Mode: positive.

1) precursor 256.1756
70.065 5
81.070 4 C6H9+ (loss of C4H17NO6)
89.060 100 C4H9O2+ from *CCOCCO
133.086 64 C6H13O3+ from *CCOCCOCCO
151.097 7 C6H15O4+ from *OCCOCCOCCO
177.113 11 C8H17O4+ from *CCOCCOCCOCCO
195.126 4
215.016 11
239.149 90 C10H23O6+ (loss of NH3)
240.153 5
Call: [M+NH4]+ of C10H22O6, probably pentaethylene glycol, OCCOCCOCCOCCOCCO. Estimated probability 0.88. RT 25 s.
Structure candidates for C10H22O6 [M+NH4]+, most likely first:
- pentaethylene glycol, OCCOCCOCCOCCOCCO (88%)
- none of these (12%)

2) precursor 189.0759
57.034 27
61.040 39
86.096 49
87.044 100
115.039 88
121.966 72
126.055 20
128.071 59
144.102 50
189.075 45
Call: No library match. No confident formula. Mass differences fit C5H8O4 to 57.034. Fragments with one fitting formula: 128.071 C6H10NO2+, 126.055 C6H8NO2+, 115.039 C5H7O3+, 87.044 C4H7O2+, 57.034 C3H5O+. RT 25 s.

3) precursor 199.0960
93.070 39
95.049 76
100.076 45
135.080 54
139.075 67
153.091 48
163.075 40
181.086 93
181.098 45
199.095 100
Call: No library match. No confident formula. Mass differences fit H2O to 181.086, CH2O2 to 153.091, C2H4O2 to 139.075, CH2O2 + H2O to 135.080. Fragments with one fitting formula: 139.075 C8H11O2+, 135.080 C9H11O+, 95.049 C6H7O+, 93.070 C7H9+. RT 26 s.

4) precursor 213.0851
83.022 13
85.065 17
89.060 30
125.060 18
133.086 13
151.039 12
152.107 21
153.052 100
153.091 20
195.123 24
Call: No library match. No confident formula. Fragments with one fitting formula: 133.086 C6H13O3+, 125.060 C7H9O2+, 89.060 C4H9O2+, 85.065 C5H9O+. Possible markers: 89.060 (polyethylene glycol unit). RT 27 s.

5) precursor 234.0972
61.040 31
101.060 31 C5H9O2+ (loss of C4H7NO4)
106.050 35 C3H8NO3+ (loss of C6H8O3)
112.076 48 C6H10NO+ (loss of C3H6O5)
113.964 100
129.055 33 C6H9O3+ (loss of C3H7NO3)
131.974 62
198.076 81 C9H12NO4+ (loss of 2 H2O)
199.097 27
216.086 42 C9H14NO5+ (loss of H2O)
Call: Likely formula C9H15NO6 ([M+H]+, ion C9H16NO6+). Estimated probability 0.98. RT 28 s.
Structure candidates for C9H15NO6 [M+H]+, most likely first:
- 6-[[(1S)-1-carboxy-2-hydroxyethyl]amino]-6-oxohexanoic acid, O=C(O)CCCCC(=O)NC(CO)C(=O)O (in silico) (13%)
- none of these (87%)

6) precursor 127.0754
81.033 41 C5H5O+ (loss of C2H6O)
81.070 81 C6H9+ (loss of CH2O2)
82.065 39
83.049 92 C5H7O+ (loss of C2H4O)
85.028 54 C4H5O2+ (loss of C3H6)
99.080 26 C6H11O+ (loss of CO)
100.076 76
109.028 100
109.065 34 C7H9O+ (loss of H2O)
127.075 67 precursor
Call: Likely formula C7H10O2 ([M+H]+, ion C7H11O2+). Estimated probability 0.80. RT 29 s.

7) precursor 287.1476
69.034 7 C4H5O+
70.065 8
72.081 6
87.044 13 C4H7O2+
113.060 100 C6H9O2+ (loss of C8H14O4)
114.055 6
116.071 5
214.144 6
227.088 34
241.154 7
Call: Best ion formula, uncertain: C14H23O6+. This scan alone may not settle the call. Estimated probability 0.71. RT 30 s.
Structure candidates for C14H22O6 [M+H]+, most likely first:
- C=C(C)C(=O)OCCOCCOCCOC(=O)C(=C)C (28%)
- none of these (72%)

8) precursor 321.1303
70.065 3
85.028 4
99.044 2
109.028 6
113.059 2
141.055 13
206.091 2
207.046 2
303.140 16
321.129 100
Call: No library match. No confident formula. Fragments with one fitting formula: 141.055 C7H9O3+, 113.059 C6H9O2+, 109.028 C6H5O2+, 99.044 C5H7O2+, 85.028 C4H5O2+, 70.065 C4H8N+. Possible markers: 70.065 (proline immonium). RT 30 s.

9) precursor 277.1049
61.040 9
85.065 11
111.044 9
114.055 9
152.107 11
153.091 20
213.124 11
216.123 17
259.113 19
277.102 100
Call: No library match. No confident formula. Fragments with one fitting formula: 114.055 C5H8NO2+, 111.044 C6H7O2+, 85.065 C5H9O+. RT 30 s.

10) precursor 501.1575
137.060 15 C8H9O2+
138.063 1
203.022 1
317.084 5 C11H18NaO9+ (loss of C9H12O4)
369.115 2 C15H22NaO9+ (loss of C5H8O4)
471.112 1 C18H24NaO13+ (loss of C2H6)
501.158 100 precursor
Call: Tentatively Kelampayoside A, COc1cc(OC2OC(COC3OCC(O)(CO)C3O)C(O)C(O)C2O)cc(OC)c1OC or a related isomer (C20H30O13, [M+Na]+). Estimated probability 0.61. RT 32 s.
Structure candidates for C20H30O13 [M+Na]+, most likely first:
- Kelampayoside A, COc1cc(OC2OC(COC3OCC(O)(CO)C3O)C(O)C(O)C2O)cc(OC)c1OC (10%)
- COc1cc(OC2OC(COC3OCC(O)C(O)C3O)C(O)C(O)C2O)cc(OC)c1OC (5%)
- none of these (85%)

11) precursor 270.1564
72.081 39 C4H10N+ (loss of C7H10N4O3)
87.044 39 C4H7O2+ (loss of C7H13N5O)
89.060 83
103.039 100 C4H7O3+ (loss of C7H13N5)
118.086 39 C5H12NO2+ (loss of C6H8N4O)
133.086 70
183.113 83 C9H15N2O2+ (loss of C2H5N3O)
207.123 39
229.118 64
253.129 57 C11H17N4O3+ (loss of NH3)
Call: Best ion formula, uncertain: C11H20N5O3+. This scan alone may not settle the call. Estimated probability 0.77. RT 32 s.

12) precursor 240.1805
89.060 100 C4H9O2+ (loss of C6H17NO3)
90.063 6
107.070 6 C4H11O3+ from *OCCOCCO
133.086 48
134.089 4
151.096 6 C6H15O4+ from *OCCOCCOCCO
177.112 8 C8H17O4+ (loss of C2H9NO)
195.123 99 C8H19O5+ (loss of C2H7N)
196.126 4
Call: [M+NH4]+ of C10H22O5, probably 3,6,9,12-Tetraoxatetradecan-1-ol, CCOCCOCCOCCOCCO. Estimated probability 0.73. RT 32 s.
Structure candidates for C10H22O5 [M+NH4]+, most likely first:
- 3,6,9,12-Tetraoxatetradecan-1-ol, CCOCCOCCOCCOCCO (73%)
- none of these (27%)

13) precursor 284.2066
89.060 98 C4H9O2+ (loss of C8H21NO4)
90.063 5
133.086 61 C6H13O3+ (loss of C6H17NO3)
134.089 4
151.096 4 C6H15O4+ (loss of C6H15NO2)
177.112 12
195.123 4 C8H19O5+ (loss of C4H11NO)
239.149 100 C10H23O6+ (loss of C2H7N)
240.152 6
284.207 3 precursor
Call: [M+NH4]+ of C12H26O6; best candidate, uncertain: 3,6,9,12,15-Pentaoxaheptadecan-1-ol, CCOCCOCCOCCOCCOCCO. Estimated probability 0.55. RT 32 s.
Structure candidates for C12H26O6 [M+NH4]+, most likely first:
- 3,6,9,12,15-Pentaoxaheptadecan-1-ol, CCOCCOCCOCCOCCOCCO (55%)
- none of these (45%)

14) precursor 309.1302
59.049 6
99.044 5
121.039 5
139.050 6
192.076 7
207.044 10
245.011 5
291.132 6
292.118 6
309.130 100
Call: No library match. No confident formula. Fragments with one fitting formula: 139.050 C6H7N2O2+, 99.044 C5H7O2+, 59.049 C3H7O+. RT 33 s.

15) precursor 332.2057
70.065 10
86.096 13
102.055 4
105.034 7 C7H5O+
116.071 10
137.060 20 C8H9O2+ (loss of C8H21NO4)
149.060 100 C9H9O2+ (loss of C7H21NO4)
150.063 6
167.070 24 C9H11O3+ (loss of C7H19NO3)
203.023 7
Call: Best ion formula, uncertain: C16H30NO6+. This scan alone may not settle the call. Estimated probability 0.62. RT 33 s.

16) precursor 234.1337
74.060 36
86.060 20
99.044 29 C5H7O2+ (loss of C5H13NO3)
113.964 100
131.974 72
153.091 17 C9H13O2+ (loss of CH7NO3)
181.086 35 C10H13O3+ (loss of 2 H2O + NH3)
199.096 57 C10H15O4+ (loss of H2O + NH3)
211.929 21
217.029 21
Call: Best ion formula, uncertain: C10H20NO5+. Estimated probability 0.81. RT 33 s.

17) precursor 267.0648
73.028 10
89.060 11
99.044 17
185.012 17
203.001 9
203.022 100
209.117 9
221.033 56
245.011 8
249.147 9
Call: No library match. No confident formula. Fragments with one fitting formula: 99.044 C5H7O2+, 89.060 C4H9O2+, 73.028 C3H5O2+. RT 34 s.

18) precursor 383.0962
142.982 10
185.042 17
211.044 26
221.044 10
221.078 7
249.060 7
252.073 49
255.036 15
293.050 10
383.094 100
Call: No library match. No confident formula. Mass differences fit C6H10O5 to 221.044. RT 34 s.

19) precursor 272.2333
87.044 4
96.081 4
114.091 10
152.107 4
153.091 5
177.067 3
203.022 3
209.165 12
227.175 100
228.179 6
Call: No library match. Candidate ion formulas, none certain: C14H30N3O2+ (score 0.21, explains 64%). Mass differences fit C2H7N to 227.175. Fragments with one fitting formula: 114.091 C6H12NO+. RT 35 s.

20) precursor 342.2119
87.044 20 C4H7O2+
89.060 36 C4H9O2+
103.039 55 C4H7O3+
105.034 56 C7H5O+
131.071 13 C6H11O3+
133.086 24 C6H13O3+
163.075 100 C10H11O2+ (loss of C4H21NO6)
181.049 78 C9H9O4+ (loss of C5H23NO4)
203.022 17
297.154 66 C12H25O8+ (loss of C2H7N)
Call: Likely formula C14H28O8 ([M+NH4]+, ion C14H32NO8+). Estimated probability 0.86. RT 36 s.
Structure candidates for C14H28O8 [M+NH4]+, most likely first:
- CCOC(=O)COCCOCCOCCOCCOCCO (12%)
- none of these (88%)

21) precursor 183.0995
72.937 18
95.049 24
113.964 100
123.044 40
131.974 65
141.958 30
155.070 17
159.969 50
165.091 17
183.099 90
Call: Best ion formula, uncertain: C6H11N6O+. This scan alone may not settle the call. Much of the strong signal is not assigned to this ion. RT 38 s.

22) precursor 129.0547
55.055 56 C4H7+ (loss of C2H2O3)
56.050 9
59.049 11 C3H7O+ (loss of C3H2O2)
83.049 41 C5H7O+ (loss of CH2O2)
84.044 100
85.028 14 C4H5O2+ (loss of C2H4O)
97.008 21
101.060 28 C5H9O2+ (loss of CO)
111.044 16 C6H7O2+ (loss of H2O)
129.054 13 precursor
Call: Likely formula C6H8O3 ([M+H]+, ion C6H9O3+). Estimated probability 0.74. RT 40 s.

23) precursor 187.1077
67.054 13 C5H7+ (loss of C3H8N2O3)
81.070 25 C6H9+ (loss of C2H6N2O3)
83.085 17 C6H11+ (loss of C2H4N2O3)
98.096 22 C6H12N+ (loss of C2H3NO3)
123.080 18
126.091 100 C7H12NO+ (loss of CH3NO2)
141.091 19
144.102 17 C7H14NO2+ (loss of HNCO)
146.060 39
151.075 12
Call: Likely formula C8H14N2O3 ([M+H]+, ion C8H15N2O3+). Estimated probability 0.79. RT 40 s.

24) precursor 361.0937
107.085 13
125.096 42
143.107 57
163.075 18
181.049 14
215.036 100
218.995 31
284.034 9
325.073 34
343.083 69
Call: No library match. Candidate ion formulas, none certain: C14H18N4NaO4S+ (score 0.08, explains 93%). Mass differences fit H2O to 343.083, 2 H2O to 325.073, C6H10O4 to 215.036. Fragments with one fitting formula: 143.107 C8H15O2+, 125.096 C8H13O+, 107.085 C8H11+. RT 42 s.

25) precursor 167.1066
84.960 100
85.065 44 C5H9O+ (loss of C5H6O)
102.970 30
107.085 61 C8H11+ (loss of C2H4O2)
109.065 71 C7H9O+ (loss of C3H6O)
121.101 32 C9H13+ (loss of CH2O2)
125.096 31 C8H13O+ (loss of C2H2O)
149.060 34
149.096 36 C10H13O+ (loss of H2O)
167.106 62 precursor
Call: Likely formula C10H14O2 ([M+H]+, ion C10H15O2+). Estimated probability 0.80. RT 44 s.

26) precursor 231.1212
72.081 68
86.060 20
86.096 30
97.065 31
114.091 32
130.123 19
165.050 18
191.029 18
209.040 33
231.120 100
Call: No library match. No confident formula. Fragments with one fitting formula: 114.091 C6H12NO+, 97.065 C6H9O+, 86.096 C5H12N+, 86.060 C4H8NO+, 72.081 C4H10N+. Possible markers: 86.096 (leucine or isoleucine immonium). RT 44 s.

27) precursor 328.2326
89.060 71 C4H9O2+
133.086 52 C6H13O3+ (loss of C8H21NO4)
177.112 20 C8H17O4+ (loss of C6H17NO3)
195.123 4
239.149 4
283.175 100 C12H27O7+ (loss of C2H7N)
284.178 8
328.235 10 precursor
Call: [M+NH4]+ of C14H30O7; best candidate, uncertain: CCOCCOCCOCCOCCOCCOCCO. Estimated probability 0.63. RT 45 s.
Structure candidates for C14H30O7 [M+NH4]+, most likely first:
- CCOCCOCCOCCOCCOCCOCCO (63%)
- none of these (37%)

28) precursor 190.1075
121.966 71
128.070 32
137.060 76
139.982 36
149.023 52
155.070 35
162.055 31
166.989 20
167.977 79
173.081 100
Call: Best ion formula, uncertain: C8H16NO4+. RT 46 s.

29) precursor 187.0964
67.054 26 C5H7+ (loss of C4H8O4)
81.070 33 C6H9+ (loss of C3H6O4)
95.085 20 C7H11+ (loss of C2H4O4)
123.080 61 C8H11O+ (loss of CH2O2 + H2O)
127.075 19 C7H11O2+ (loss of C2H4O2)
141.091 47 C8H13O2+ (loss of CH2O2)
146.060 100
151.075 32 C9H11O2+ (loss of 2 H2O)
169.086 27 C9H13O3+ (loss of H2O)
187.097 22 precursor
Call: Likely formula C9H14O4 ([M+H]+, ion C9H15O4+). Estimated probability 0.86. RT 47 s.

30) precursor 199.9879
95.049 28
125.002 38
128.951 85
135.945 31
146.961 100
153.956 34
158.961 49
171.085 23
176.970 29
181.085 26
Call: Probably not a sample metabolite as such: iron adduct ion, FeC5H8N2O3+. Estimated probability 0.95. RT 49 s.

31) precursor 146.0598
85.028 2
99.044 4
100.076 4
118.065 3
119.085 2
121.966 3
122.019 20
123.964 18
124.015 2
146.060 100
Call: Best ion formula, uncertain: C9H8NO+. This scan alone may not settle the call. RT 49 s.

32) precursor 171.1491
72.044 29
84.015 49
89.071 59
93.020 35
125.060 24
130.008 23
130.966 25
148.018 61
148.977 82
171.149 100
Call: The ion is C9H19N2O+. This scan alone may not settle the call. Much of the strong signal is not assigned to this ion. RT 50 s.

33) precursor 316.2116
87.044 13 C4H7O2+
102.091 45 C5H12NO+
123.117 11 C9H15+ (loss of C7H15NO5)
149.060 14 C9H9O2+ (loss of C7H21NO3)
176.092 14 C7H14NO4+ (loss of C9H16O)
216.123 52 C10H18NO4+ (loss of C6H12O)
218.995 22
275.021 19
293.032 17
316.212 100 precursor
Call: Likely formula C16H29NO5 ([M+H]+, ion C16H30NO5+). Estimated probability 0.78. RT 50 s.
Structure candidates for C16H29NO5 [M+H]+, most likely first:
- COC(=O)CCC(=O)OCCN1C(C)(C)CC(O)CC1(C)C (19%)
- C=C(CC(=O)OC)OOCCN1C(C)(C)CC(O)CC1(C)C (17%)
- COC(=O)CCC(=O)OCCN1C(C)(C)CCC(O)C1(C)C (7%)
- none of these (57%)

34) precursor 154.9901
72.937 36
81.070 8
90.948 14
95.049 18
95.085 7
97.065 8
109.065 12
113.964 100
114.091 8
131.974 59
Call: Probably not a sample metabolite as such: iron adduct ion, FeC4H7N2O+. Estimated probability 0.89. RT 50 s.

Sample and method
Acquired on: Q Exactive
Method: C18 positive ESI Q Exactive Plus
Run type: pooled QC
Study: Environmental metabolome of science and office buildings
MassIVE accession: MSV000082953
